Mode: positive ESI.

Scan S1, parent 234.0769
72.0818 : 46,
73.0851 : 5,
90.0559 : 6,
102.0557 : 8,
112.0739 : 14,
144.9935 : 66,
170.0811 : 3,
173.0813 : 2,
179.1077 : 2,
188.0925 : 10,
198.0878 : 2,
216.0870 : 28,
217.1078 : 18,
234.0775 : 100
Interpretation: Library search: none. No formula scored well. By mass alone: 102.0557 C4H8NO2+. Observed at 13.7 min.

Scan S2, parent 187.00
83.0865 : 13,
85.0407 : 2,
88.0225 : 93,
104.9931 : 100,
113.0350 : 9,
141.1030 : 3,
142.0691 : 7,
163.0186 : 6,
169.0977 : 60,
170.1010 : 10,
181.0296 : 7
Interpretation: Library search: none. No formula scored well. Observed at 13.1 min.

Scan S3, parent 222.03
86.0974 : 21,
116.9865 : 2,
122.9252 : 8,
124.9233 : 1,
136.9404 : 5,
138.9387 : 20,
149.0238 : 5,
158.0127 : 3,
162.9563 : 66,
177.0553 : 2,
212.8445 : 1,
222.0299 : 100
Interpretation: Likely inorganic or metal-containing ion. Estimated probability 0.80. Observed at 14.2 min.

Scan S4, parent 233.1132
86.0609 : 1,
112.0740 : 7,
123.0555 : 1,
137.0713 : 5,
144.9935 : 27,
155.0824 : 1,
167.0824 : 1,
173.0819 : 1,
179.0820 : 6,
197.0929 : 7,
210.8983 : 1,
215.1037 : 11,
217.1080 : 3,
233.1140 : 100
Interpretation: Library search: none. No formula scored well. Observed at 9.8 min.

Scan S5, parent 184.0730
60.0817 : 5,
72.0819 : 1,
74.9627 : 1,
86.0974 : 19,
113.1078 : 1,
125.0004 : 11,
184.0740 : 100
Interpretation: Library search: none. No formula scored well. By mass alone: 86.0974 C5H12N+, 60.0817 C3H10N+. Observed at 14.0 min.

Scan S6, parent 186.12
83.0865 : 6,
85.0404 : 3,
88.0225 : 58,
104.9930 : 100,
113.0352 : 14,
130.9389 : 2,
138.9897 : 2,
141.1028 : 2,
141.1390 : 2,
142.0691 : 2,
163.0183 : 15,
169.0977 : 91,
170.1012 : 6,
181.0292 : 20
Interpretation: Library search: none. No formula scored well. Observed at 13.2 min.

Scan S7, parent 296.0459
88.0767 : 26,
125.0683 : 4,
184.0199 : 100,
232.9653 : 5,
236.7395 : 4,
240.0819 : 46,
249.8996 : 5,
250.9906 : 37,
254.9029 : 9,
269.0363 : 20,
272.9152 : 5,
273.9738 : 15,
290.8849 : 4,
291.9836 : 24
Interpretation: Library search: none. No formula scored well. By mass alone: 88.0767 C4H10NO+. Observed at 9.5 min.

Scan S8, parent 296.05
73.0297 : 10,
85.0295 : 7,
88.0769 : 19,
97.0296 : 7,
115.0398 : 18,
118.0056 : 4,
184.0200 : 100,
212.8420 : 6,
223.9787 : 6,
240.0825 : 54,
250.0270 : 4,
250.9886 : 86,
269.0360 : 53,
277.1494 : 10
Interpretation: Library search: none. No formula scored well. By mass alone: 115.0398 C5H7O3+, 85.0295 C4H5O2+. Observed at 12.5 min.

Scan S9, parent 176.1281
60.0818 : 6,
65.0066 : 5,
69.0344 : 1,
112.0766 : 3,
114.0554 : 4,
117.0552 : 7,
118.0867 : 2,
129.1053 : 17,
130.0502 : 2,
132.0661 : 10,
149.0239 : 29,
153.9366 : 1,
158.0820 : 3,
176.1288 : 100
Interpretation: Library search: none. No formula scored well. By mass alone: 132.0661 C5H10NO3+, 118.0867 C5H12NO2+, 117.0552 C5H9O3+. Observed at 10.5 min.

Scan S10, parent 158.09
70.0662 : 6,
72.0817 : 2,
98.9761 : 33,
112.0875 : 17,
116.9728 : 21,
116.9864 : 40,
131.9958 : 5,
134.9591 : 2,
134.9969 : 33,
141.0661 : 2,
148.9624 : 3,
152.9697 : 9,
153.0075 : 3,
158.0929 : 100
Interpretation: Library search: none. No formula scored well. Observed at 9.0 min.

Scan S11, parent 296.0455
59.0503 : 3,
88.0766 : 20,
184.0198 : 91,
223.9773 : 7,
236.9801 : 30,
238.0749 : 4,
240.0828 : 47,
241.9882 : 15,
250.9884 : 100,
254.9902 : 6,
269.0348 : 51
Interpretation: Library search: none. No formula scored well. By mass alone: 88.0766 C4H10NO+. Observed at 13.5 min.

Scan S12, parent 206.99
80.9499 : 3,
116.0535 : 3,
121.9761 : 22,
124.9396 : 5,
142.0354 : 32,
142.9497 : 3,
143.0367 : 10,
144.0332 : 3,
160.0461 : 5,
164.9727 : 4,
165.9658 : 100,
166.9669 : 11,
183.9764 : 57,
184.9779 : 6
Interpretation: Likely inorganic or metal-containing ion. Estimated probability 0.80. Observed at 9.0 min.

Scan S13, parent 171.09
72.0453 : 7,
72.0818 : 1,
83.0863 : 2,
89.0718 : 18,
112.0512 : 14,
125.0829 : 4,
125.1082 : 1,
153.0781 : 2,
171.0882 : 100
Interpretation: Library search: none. No formula scored well. By mass alone: 89.0718 C3H9N2O+, 72.0453 C3H6NO+. Observed at 15.1 min.

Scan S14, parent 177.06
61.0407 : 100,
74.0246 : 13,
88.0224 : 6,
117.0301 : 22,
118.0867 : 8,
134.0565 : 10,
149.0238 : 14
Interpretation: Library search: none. No formula scored well. Observed at 13.3 min.

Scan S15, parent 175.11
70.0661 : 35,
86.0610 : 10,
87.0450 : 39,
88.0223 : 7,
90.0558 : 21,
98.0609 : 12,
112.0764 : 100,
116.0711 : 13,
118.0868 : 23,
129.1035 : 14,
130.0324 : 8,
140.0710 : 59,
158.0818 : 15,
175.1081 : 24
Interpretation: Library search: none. No formula scored well. By mass alone: 118.0868 C5H12NO2+, 112.0764 C6H10NO+, 90.0558 C3H8NO2+, 87.0450 C4H7O2+, 70.0661 C4H8N+. Observed at 11.0 min.

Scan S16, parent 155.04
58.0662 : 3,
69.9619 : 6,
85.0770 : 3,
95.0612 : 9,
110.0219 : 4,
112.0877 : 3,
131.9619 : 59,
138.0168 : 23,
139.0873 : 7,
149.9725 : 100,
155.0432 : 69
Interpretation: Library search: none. No formula scored well. By mass alone: 95.0612 C5H7N2+. Observed at 12.7 min.

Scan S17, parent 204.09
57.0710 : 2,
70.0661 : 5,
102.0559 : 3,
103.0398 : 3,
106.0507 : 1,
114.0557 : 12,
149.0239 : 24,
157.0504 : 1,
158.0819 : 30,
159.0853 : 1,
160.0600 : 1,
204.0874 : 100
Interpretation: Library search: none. No formula scored well. By mass alone: 70.0661 C4H8N+. Observed at 15.2 min.

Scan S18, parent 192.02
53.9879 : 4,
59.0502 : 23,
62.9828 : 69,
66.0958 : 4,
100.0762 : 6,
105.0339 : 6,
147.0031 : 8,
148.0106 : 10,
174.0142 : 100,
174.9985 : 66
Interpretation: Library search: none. No formula scored well. By mass alone: 59.0502 C3H7O+. Observed at 13.7 min.

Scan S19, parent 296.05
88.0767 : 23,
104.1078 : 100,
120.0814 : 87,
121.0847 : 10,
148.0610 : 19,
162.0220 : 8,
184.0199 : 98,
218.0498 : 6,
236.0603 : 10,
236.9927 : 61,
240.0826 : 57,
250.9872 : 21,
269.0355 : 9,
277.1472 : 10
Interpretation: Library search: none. No formula scored well. By mass alone: 88.0767 C4H10NO+. Observed at 11.6 min.

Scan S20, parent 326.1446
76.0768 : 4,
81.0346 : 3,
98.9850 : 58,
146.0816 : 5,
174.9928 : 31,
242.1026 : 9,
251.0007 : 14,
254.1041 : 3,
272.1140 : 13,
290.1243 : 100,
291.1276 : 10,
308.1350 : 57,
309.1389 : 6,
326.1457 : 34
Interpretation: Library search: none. No formula scored well. By mass alone: 146.0816 C6H12NO3+. Observed at 10.6 min.

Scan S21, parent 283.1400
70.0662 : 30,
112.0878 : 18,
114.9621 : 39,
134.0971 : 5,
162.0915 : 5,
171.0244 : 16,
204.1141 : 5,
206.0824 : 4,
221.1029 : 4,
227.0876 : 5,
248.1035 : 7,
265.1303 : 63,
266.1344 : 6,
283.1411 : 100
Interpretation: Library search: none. No formula scored well. By mass alone: 70.0662 C4H8N+. Observed at 10.5 min.

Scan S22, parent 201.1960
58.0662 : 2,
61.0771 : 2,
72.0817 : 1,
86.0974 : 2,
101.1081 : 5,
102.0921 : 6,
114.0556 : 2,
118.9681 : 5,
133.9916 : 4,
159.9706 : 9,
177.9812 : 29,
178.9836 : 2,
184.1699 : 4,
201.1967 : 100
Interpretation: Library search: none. No formula scored well. By mass alone: 102.0921 C5H12NO+, 101.1081 C5H13N2+, 86.0974 C5H12N+. Observed at 8.0 min.

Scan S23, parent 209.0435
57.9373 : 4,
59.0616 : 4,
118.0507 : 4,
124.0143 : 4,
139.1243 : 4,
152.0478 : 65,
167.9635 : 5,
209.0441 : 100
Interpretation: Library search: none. No formula scored well. By mass alone: 118.0507 C4H8NO3+. Observed at 15.1 min.

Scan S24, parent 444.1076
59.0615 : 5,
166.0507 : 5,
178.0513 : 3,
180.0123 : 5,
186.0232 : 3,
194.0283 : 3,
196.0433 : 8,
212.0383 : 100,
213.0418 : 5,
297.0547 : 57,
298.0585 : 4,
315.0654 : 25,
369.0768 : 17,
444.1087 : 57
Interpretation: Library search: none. No formula scored well. Observed at 11.3 min.

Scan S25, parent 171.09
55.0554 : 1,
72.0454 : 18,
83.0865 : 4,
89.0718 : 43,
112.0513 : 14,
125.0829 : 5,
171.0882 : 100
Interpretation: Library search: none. No formula scored well. By mass alone: 89.0718 C3H9N2O+, 72.0454 C3H6NO+. Observed at 14.8 min.

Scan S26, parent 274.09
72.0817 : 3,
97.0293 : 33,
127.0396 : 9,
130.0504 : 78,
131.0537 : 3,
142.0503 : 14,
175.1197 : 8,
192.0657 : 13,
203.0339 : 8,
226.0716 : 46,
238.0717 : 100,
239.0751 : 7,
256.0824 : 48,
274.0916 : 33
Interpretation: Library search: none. No formula scored well. By mass alone: 130.0504 C5H8NO3+, 97.0293 C5H5O2+. Observed at 11.8 min.

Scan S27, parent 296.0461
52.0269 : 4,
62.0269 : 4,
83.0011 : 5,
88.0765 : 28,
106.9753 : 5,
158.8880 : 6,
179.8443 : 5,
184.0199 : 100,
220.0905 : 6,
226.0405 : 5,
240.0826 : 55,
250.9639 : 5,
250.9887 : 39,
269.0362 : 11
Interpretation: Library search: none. No formula scored well. By mass alone: 88.0765 C4H10NO+. Observed at 14.7 min.

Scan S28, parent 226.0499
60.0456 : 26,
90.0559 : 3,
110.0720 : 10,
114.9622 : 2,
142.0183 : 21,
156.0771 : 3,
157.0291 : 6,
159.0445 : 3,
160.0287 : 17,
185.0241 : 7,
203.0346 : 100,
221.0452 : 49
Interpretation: Reads as calcium adduct ion (CaC7H12N3O3+). Estimated probability 0.60. Observed at 12.2 min.

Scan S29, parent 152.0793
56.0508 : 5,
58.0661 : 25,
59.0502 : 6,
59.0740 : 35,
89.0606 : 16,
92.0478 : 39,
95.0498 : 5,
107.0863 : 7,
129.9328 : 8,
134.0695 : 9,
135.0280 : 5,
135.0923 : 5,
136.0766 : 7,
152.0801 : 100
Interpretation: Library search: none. No formula scored well. By mass alone: 58.0661 C3H8N+. Observed at 8.3 min.

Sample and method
Organism: Avena barbata
Acquired on: Q Exactive
Preparation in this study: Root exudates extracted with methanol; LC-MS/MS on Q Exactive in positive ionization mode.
Extract: methanol
Method: positive mode, MS/MS, Q Exactive
Material: root exudate
Setting: hydroponic culture
Time: 3 weeks
Study: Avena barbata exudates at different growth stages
